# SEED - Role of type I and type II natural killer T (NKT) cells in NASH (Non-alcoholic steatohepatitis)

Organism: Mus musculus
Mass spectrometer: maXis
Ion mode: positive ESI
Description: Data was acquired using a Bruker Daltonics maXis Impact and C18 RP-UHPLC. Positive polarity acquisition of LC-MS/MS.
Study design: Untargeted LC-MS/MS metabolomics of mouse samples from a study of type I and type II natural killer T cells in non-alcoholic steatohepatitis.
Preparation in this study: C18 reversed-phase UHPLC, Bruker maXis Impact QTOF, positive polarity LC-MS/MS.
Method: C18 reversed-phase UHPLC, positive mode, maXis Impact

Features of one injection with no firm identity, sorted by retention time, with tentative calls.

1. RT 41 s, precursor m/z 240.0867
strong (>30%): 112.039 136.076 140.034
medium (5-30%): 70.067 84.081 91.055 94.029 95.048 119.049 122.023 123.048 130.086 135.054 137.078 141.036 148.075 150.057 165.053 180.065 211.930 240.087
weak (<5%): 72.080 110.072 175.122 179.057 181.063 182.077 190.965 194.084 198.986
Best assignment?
[M+H]+ of C11H13NO5, probably O=C(CO)NC(Cc1ccc(O)cc1)C(=O)O. (p = 0.70).
Annotated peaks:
240.087: precursor
180.065: C9H10NO3+ from *NC(Cc1ccc(O)cc1)C(=O)O
165.053: C9H9O3+ from *C(Cc1ccc(O)cc1)C(=O)O
150.057: C8H8NO2+ (C3H6O3 lost)
148.075: C9H10NO+ (C2H4O4 lost)
140.034: C6H6NO3+
136.076: C8H10NO+ tyrosine immonium
122.023: C6H4NO2+
119.049: C8H7O+
112.039: C5H6NO2+
95.048: C6H7O+ from *c1ccc(O)cc1
94.029: C5H4NO+
91.055: C7H7+ benzyl/tropylium
84.081: C5H10N+
72.080: C4H10N+
70.067: C4H8N+
Chance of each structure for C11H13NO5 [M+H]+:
O=C(CO)NC(Cc1ccc(O)cc1)C(=O)O (0.70)
other (0.30)

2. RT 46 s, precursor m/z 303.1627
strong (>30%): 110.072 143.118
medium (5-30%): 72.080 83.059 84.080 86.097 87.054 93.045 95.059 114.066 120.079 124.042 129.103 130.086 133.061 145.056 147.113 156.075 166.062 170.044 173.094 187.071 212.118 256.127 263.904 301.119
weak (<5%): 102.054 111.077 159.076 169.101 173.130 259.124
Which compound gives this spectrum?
Low-mass fragments fit 87.054 C3H7N2O+, 86.097 C5H12N+, 84.080 C5H10N+, 72.080 C4H10N+.

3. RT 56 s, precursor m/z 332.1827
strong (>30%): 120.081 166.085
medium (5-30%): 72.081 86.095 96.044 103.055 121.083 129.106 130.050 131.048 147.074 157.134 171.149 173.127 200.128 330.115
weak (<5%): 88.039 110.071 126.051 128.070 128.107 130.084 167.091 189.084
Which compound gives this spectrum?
Low-mass fragments fit 86.095 C5H12N+, 72.081 C4H10N+. Ranked ion formulas (unconfirmed): C14H26N3O6+ (score 0.17, explains 86%).

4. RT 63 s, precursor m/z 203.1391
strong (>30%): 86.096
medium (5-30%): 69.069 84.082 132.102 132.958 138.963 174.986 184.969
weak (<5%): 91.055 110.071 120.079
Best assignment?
[M+H]+ of C9H18N2O3; a weak lead is Ala-Leu, CC(C)CC(NC(=O)C(C)N)C(=O)O or something close to it. (p = 0.51).
Annotated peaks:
132.102: C6H14NO2+ (C3H5NO lost)
91.055: C7H7+
86.096: C5H12N+
84.082: C5H10N+
69.069: C5H9+
Chance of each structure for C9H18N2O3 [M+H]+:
Ala-Leu, CC(C)CC(NC(=O)C(C)N)C(=O)O (0.51)
Ala-Ile, CCC(C)C(NC(=O)C(C)N)C(=O)O (0.10)
other (0.39)

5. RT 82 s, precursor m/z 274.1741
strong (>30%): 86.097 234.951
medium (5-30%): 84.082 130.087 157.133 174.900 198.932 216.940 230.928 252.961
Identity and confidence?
Low-mass fragments fit 86.097 C5H12N+, 84.082 C5H10N+.

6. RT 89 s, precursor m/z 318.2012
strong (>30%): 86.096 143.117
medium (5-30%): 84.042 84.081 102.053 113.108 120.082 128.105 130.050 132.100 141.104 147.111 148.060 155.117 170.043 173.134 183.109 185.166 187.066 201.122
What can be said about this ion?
Low-mass fragments fit 147.111 C6H15N2O2+, 113.108 C6H13N2+, 86.096 C5H12N+, 84.081 C5H10N+.

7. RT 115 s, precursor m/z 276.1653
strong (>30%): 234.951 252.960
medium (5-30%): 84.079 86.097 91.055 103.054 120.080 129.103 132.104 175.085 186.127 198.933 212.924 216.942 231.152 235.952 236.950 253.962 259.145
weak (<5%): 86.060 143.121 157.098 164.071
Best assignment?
Low-mass fragments fit 132.104 C6H14NO2+, 86.097 C5H12N+.

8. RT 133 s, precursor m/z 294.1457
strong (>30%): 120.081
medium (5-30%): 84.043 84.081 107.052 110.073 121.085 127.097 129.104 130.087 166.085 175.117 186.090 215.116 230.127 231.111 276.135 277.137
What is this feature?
[M+H]+ of C14H19N3O4; a weak lead is Gln-Phe, NC(=O)CCC(N)C(=O)NC(Cc1ccccc1)C(=O)O or something close to it. (p = 0.51).
Annotated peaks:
276.135: C14H18N3O3+ (H2O lost)
231.111: C13H15N2O2+ (CH5NO2 lost)
230.127: C13H16N3O+ (CH2O2 + H2O lost)
215.116: C13H15N2O+ (CH5NO3 lost)
186.090: C12H12NO+
166.085: C9H12NO2+
130.087: C6H12NO2+
84.081: C5H10N+
84.043: C4H6NO+
Chance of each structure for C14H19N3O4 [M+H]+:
Gln-Phe, NC(=O)CCC(N)C(=O)NC(Cc1ccccc1)C(=O)O (0.51)
other (0.49)

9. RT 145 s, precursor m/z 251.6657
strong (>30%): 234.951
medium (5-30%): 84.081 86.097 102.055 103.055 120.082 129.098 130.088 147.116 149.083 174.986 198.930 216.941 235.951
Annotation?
Unassigned.

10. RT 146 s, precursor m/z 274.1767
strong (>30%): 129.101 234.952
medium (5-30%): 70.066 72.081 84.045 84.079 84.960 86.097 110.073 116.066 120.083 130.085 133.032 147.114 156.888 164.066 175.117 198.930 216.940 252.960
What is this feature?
Low-mass fragments fit 86.097 C5H12N+, 72.081 C4H10N+, 70.066 C4H8N+.

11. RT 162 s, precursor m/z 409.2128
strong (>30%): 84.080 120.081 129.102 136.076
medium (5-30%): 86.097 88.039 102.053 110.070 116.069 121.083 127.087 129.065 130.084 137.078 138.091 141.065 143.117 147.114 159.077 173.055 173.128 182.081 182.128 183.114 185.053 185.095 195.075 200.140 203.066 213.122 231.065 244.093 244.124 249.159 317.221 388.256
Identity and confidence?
Low-mass fragments fit 116.069 C5H10NO2+, 102.053 C4H8NO2+, 88.039 C3H6NO2+, 86.097 C5H12N+, 84.080 C5H10N+.

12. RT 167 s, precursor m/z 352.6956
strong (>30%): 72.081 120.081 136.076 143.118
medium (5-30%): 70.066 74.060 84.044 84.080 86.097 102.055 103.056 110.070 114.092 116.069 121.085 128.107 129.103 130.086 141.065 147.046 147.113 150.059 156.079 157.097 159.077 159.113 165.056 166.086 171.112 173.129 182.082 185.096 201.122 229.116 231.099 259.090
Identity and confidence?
Low-mass fragments fit 116.069 C5H10NO2+, 102.055 C4H8NO2+, 86.097 C5H12N+, 84.080 C5H10N+, 74.060 C3H8NO+, 72.081 C4H10N+, 70.066 C4H8N+.

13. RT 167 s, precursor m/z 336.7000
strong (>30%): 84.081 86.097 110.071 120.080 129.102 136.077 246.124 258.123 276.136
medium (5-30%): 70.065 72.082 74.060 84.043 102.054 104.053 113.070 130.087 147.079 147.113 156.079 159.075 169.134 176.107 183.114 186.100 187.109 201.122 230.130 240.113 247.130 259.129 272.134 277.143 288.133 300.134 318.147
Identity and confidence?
Low-mass fragments fit 102.054 C4H8NO2+, 86.097 C5H12N+, 84.081 C5H10N+, 74.060 C3H8NO+, 72.082 C4H10N+, 70.065 C4H8N+.

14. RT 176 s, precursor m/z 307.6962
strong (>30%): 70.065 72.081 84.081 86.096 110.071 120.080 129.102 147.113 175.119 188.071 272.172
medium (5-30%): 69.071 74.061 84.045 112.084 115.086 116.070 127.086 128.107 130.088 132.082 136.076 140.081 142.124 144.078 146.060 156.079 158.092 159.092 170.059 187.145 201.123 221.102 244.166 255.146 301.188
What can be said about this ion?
Low-mass fragments fit 86.096 C5H12N+, 84.081 C5H10N+, 84.045 C4H6NO+, 74.061 C3H8NO+, 72.081 C4H10N+, 70.065 C4H8N+, 69.071 C5H9+.

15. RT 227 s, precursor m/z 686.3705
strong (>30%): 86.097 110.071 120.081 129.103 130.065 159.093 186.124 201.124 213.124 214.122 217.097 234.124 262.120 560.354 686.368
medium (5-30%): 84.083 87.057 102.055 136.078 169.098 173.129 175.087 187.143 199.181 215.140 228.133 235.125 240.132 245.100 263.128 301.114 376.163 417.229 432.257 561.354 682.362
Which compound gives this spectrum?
Low-mass fragments fit 102.055 C4H8NO2+, 87.057 C3H7N2O+, 86.097 C5H12N+, 84.083 C5H10N+.

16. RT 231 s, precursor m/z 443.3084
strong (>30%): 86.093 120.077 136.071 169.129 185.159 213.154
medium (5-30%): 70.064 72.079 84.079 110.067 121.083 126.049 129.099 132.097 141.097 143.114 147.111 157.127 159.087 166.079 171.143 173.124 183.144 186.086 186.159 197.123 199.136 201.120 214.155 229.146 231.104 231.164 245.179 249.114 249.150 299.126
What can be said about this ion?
Low-mass fragments fit 72.079 C4H10N+, 70.064 C4H8N+.
